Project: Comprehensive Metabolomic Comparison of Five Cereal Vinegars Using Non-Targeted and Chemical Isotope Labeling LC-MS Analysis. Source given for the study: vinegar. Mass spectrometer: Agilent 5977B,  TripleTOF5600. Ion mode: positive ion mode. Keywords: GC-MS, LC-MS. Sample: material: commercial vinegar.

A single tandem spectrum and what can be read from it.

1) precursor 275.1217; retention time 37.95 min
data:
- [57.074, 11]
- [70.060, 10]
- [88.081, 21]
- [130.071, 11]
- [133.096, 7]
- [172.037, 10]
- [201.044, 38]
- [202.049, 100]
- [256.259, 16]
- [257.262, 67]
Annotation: Low-mass fragments fit 133.096 C5H13N2O2+.
